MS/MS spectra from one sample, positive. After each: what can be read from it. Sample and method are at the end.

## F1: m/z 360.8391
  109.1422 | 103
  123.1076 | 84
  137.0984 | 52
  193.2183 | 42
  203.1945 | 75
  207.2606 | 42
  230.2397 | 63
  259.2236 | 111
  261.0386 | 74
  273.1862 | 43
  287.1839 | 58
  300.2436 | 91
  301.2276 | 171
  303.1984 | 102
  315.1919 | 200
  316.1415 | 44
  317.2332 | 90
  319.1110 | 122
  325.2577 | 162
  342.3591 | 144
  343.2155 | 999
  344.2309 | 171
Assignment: Likely inorganic or metal-containing ion. A better scan would help confirm this. RT 9.7 min.

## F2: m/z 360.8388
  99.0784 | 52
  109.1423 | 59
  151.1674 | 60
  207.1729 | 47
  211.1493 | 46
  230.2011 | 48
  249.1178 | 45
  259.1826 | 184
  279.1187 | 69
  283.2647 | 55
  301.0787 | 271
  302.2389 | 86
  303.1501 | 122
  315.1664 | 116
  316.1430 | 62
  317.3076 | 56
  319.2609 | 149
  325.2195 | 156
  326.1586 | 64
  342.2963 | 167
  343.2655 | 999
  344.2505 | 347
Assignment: Likely inorganic or metal-containing ion. A better scan would help confirm this. RT 10.3 min.

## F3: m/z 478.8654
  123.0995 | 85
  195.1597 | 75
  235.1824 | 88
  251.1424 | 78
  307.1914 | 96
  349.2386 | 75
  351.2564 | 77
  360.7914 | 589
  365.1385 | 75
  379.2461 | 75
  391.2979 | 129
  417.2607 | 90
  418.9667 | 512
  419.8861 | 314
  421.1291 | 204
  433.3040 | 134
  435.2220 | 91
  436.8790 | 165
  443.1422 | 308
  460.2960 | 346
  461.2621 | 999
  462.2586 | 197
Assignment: Likely inorganic or metal-containing ion. A better scan would help confirm this. RT 9.7 min.

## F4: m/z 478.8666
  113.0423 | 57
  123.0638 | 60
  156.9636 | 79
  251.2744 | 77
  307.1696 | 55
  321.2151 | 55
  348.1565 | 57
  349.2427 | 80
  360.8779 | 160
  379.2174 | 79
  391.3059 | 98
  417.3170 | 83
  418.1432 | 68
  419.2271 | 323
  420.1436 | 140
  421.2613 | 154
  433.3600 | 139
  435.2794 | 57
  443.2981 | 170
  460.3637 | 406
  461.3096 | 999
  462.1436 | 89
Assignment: Likely inorganic or metal-containing ion. A better scan would help confirm this. RT 7.1 min.

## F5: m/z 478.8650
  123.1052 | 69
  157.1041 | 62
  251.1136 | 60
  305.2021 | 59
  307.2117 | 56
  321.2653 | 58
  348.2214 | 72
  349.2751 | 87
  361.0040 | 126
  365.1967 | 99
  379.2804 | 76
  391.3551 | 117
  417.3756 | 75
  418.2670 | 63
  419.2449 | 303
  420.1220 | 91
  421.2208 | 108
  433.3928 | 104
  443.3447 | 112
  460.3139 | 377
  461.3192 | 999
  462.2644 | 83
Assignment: Likely inorganic or metal-containing ion. A better scan would help confirm this. RT 7.8 min.

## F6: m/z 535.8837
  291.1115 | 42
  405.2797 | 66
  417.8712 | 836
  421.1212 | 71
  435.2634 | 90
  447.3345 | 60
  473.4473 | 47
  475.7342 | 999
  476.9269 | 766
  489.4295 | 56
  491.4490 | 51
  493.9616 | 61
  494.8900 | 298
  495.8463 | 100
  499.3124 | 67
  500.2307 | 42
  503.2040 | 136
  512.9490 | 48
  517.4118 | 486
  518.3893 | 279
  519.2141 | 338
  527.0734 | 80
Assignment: Likely inorganic or metal-containing ion. A better scan would help confirm this. RT 7.8 min.

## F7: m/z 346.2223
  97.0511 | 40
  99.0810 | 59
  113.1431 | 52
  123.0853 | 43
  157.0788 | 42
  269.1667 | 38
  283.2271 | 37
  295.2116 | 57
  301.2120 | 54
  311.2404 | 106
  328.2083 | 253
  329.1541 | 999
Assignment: Ion formula C17H32NO6+; adduct and structure open. A better scan would help confirm this. Much of the strong signal is not assigned to this ion. RT 8.8 min.

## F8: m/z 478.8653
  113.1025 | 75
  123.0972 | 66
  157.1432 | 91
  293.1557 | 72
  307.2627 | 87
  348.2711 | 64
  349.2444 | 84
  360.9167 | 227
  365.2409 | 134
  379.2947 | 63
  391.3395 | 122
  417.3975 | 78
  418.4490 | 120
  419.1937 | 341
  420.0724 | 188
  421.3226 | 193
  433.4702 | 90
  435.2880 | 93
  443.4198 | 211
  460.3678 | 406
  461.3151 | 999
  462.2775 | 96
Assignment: Likely inorganic or metal-containing ion. A better scan would help confirm this. RT 11.5 min.

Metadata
Instrument: LTQ Velos ETD
Sample: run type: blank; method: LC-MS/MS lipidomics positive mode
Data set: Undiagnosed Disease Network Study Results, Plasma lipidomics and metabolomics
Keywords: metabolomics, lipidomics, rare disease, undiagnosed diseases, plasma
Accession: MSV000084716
